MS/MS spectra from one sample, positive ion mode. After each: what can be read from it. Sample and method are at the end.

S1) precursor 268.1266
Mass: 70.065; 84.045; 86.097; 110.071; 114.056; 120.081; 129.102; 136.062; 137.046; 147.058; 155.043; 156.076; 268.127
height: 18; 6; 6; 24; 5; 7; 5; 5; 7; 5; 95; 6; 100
annotation: C4H8N+; C4H6NO+; C5H12N+; C5H8N3+; C5H8NO2+; C8H10N+; C6H13N2O+; -; -; -; C4H8N2NaO3+; C6H10N3O2+; C10H19N3NaO4+ (precursor)
Which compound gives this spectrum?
Likely formula C10H19N3O4 ([M+Na]+, ion C10H19N3NaO4+). Likely class: Carboxylic acids and derivatives. Elutes at 34 s.

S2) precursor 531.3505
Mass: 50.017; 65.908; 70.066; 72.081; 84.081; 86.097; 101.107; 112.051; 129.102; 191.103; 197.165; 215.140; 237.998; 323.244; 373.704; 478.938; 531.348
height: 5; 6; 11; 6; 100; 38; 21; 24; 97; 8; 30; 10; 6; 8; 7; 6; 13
annotation: -; -; C4H8N+; C4H10N+; C5H10N+; C5H12N+; C5H13N2+; C4H6N3O+; C6H13N2O+; C7H15N2O4+; C11H21N2O+; C10H19N2O3+; -; -; -; -; C24H47N6O7+ (precursor)
Best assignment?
Likely formula C24H46N6O7 ([M+H]+, ion C24H47N6O7+). Likely class: Carboxylic acids and derivatives. Elutes at 39 s.

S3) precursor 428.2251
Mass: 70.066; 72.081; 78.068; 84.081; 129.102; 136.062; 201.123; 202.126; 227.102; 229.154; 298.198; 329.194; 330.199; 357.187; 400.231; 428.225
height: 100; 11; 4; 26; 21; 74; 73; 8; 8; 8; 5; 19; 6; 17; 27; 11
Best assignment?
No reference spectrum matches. No formula scored well. Precursor loses CO to 400.231. Small ions: 136.062 C5H6N5+, 129.102 C6H13N2O+, 84.081 C5H10N+, 72.081 C4H10N+, 70.066 C4H8N+. Often a marker: 136.062 (protonated adenine), 84.081 (lysine or pipecolate immonium), 70.066 (proline immonium); isomers are possible. Elutes at 40 s.

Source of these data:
Source: Mus musculus
Acquired on: Q Exactive
Preparation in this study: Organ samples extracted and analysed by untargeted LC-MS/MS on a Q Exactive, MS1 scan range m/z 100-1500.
Sample: sex: female; material: spleen
Project: ABX 3D Mouse Plates 22-28
